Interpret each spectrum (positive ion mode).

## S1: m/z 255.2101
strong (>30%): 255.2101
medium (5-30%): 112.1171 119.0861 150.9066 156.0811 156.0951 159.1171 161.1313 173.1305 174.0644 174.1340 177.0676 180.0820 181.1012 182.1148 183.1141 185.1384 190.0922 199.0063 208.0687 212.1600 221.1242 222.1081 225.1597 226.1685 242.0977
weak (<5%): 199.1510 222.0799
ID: Composition C19H27+; not identified further. A better scan would help confirm this. Elutes at 6.4 min.

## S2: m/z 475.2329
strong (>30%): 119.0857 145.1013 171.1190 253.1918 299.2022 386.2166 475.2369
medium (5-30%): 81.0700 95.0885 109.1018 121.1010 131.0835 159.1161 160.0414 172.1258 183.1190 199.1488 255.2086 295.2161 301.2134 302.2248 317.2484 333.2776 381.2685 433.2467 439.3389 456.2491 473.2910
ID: Best ion formula, uncertain: C26H35O8+. Elutes at 6.4 min.

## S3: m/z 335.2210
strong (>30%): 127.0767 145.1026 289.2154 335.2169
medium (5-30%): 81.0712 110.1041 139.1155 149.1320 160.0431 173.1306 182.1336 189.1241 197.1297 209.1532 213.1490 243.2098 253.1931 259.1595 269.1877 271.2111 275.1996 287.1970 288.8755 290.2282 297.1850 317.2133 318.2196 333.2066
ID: Neutral losses: CH2O2 to 289.2154, C2H4O2 to 275.1996. Small ions: 149.1320 C11H17+. Elutes at 6.4 min.

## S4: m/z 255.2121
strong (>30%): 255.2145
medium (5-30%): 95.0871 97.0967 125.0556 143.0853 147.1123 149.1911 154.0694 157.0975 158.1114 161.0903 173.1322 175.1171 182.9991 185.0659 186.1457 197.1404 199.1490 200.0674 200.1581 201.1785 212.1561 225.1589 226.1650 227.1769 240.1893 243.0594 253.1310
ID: Neutral losses: C4H8 to 199.1490. Small ions: 173.1322 C13H17+, 143.0853 C11H11+. Elutes at 6.4 min.

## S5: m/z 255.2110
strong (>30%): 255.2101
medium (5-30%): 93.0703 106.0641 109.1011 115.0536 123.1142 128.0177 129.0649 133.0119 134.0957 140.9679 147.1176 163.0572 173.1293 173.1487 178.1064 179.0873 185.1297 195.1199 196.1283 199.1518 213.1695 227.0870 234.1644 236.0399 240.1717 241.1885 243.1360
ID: Composition C19H27+; not identified further. A better scan would help confirm this. Elutes at 6.4 min.

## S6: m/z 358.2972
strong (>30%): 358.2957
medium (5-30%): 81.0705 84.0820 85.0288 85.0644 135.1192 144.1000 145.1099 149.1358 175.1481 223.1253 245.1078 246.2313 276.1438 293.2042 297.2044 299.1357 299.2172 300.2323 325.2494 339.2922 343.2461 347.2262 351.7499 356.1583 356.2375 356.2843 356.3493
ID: Best ion formula, uncertain: C20H40NO4+. A better scan would help confirm this. Elutes at 6.4 min.

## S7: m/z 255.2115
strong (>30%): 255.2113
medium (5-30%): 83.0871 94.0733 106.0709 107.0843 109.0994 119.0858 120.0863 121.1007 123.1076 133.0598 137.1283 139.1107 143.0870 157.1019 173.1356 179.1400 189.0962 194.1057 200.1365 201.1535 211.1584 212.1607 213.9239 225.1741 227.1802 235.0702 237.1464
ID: Best ion formula, uncertain: C19H27+. A better scan would help confirm this. Some main peaks are unassigned, so the spectrum may be mixed. Elutes at 6.4 min.

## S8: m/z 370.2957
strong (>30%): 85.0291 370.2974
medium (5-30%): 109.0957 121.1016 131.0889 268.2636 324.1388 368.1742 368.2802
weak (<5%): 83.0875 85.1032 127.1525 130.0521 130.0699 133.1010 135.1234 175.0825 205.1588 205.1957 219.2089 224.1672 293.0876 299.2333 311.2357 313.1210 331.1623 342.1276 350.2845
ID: Best ion formula, uncertain: C21H40NO4+. Estimated probability 0.84. Elutes at 6.4 min.
Fragment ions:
- m/z 85.0291 C4H5O2+
- m/z 121.1016 C9H13+
- m/z 133.1010 C10H13+
- m/z 205.1957 C15H25+
- m/z 268.2636 C17H34NO+
- m/z 370.2974 C21H40NO4+ (precursor)

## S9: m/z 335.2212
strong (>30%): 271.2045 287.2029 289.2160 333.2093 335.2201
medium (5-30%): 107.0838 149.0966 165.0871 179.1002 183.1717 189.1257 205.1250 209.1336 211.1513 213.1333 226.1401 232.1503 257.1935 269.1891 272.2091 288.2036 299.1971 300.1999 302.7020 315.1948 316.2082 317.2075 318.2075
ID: Composition C20H31O4+; not identified further. Elutes at 6.4 min.

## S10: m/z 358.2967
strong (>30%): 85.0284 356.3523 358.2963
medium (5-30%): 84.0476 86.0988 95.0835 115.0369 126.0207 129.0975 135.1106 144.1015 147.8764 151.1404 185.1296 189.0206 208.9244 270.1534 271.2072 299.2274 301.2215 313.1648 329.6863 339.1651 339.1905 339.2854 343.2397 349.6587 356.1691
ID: Best ion formula, uncertain: C20H40NO4+. A better scan would help confirm this. Elutes at 6.5 min.

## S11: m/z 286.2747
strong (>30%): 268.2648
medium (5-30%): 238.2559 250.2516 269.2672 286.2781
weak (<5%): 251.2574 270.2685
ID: Likely formula C17H35NO2 ([M+H]+, ion C17H36NO2+). A better scan would help confirm this. Estimated probability 0.83. Elutes at 6.5 min.
Fragment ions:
- m/z 250.2516 C17H32N+
- m/z 268.2648 C17H34NO+

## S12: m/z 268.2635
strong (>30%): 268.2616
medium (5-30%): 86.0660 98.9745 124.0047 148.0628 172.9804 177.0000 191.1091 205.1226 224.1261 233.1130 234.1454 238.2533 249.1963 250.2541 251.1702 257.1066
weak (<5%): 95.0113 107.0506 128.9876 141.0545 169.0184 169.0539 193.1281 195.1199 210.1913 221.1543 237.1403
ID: Neutral losses: H2O to 250.2541, CH2O to 238.2533. Elutes at 6.5 min.

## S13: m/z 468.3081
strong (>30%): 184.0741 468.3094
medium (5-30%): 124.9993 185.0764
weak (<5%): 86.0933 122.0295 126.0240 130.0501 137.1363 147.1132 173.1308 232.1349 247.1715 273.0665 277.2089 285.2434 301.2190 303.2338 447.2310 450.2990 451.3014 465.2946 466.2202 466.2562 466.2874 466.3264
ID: Composition C22H47NO7P+; not identified further. Likely class: Glycerophospholipids. A better scan would help confirm this. Estimated probability 0.98. Elutes at 6.5 min.
Fragment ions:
- m/z 124.9993 C2H6O4P+
- m/z 184.0741 C5H15NO4P+
- m/z 285.2434 C17H33O3+
- m/z 468.3094 C22H47NO7P+ (precursor)

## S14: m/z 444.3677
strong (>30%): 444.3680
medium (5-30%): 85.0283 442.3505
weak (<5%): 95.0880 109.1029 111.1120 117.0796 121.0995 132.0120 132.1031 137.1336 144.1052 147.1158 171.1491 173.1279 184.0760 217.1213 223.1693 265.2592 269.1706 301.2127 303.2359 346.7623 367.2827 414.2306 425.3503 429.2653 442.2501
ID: Likely formula C25H49NO5 ([M+H]+, ion C25H50NO5+). Likely class: Fatty Acyls. Estimated probability 0.82. Elutes at 6.5 min.
Fragment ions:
- m/z 85.0283 C4H5O2+
- m/z 217.1213 C14H17O2+
- m/z 223.1693 C14H23O2+
- m/z 367.2827 C22H39O4+
- m/z 444.3680 C25H50NO5+ (precursor)

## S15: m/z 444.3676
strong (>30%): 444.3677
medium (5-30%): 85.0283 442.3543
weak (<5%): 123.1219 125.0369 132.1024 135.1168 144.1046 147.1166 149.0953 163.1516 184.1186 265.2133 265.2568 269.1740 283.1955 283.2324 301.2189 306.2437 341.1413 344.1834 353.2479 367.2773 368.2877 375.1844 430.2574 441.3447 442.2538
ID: Best ion formula, uncertain: C25H50NO5+. Estimated probability 0.83. Elutes at 6.5 min.
Fragment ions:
- m/z 85.0283 C4H5O2+
- m/z 132.1024 C6H14NO2+
- m/z 135.1168 C10H15+
- m/z 147.1166 C11H15+
- m/z 149.0953 C10H13O+
- m/z 444.3677 C25H50NO5+ (precursor)

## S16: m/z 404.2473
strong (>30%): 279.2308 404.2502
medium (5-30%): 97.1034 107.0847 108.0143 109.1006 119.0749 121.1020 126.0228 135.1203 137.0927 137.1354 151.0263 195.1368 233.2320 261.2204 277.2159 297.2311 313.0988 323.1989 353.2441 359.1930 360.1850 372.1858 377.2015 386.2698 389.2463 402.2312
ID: Small ions: 121.1020 C9H13+, 109.1006 C8H13+, 107.0847 C8H11+. Elutes at 6.5 min.

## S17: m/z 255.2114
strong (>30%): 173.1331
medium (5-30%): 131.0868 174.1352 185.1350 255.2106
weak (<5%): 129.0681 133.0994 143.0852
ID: Best ion formula, uncertain: C19H27+. Possibly formed in the source. Estimated probability 0.70. Elutes at 6.5 min.
Fragment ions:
- m/z 173.1331 C13H17+
- m/z 255.2106 C19H27+ (precursor)

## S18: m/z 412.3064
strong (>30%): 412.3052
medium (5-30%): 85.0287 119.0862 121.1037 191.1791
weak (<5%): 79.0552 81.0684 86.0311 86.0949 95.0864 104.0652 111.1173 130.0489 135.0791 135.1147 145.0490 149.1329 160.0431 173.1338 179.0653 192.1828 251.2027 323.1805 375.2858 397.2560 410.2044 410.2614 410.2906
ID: Best ion formula, uncertain: C23H42NO5+. Elutes at 6.5 min.

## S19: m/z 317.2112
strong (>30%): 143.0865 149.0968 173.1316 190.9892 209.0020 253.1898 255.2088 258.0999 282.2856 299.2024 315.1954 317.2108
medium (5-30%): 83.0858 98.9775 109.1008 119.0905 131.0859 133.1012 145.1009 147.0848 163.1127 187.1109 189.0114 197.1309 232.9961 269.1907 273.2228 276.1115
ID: Likely formula C20H28O3 ([M+H]+, ion C20H29O3+). Elutes at 6.5 min.

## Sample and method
Organism: Mus musculus
Acquired on: maXis
Preparation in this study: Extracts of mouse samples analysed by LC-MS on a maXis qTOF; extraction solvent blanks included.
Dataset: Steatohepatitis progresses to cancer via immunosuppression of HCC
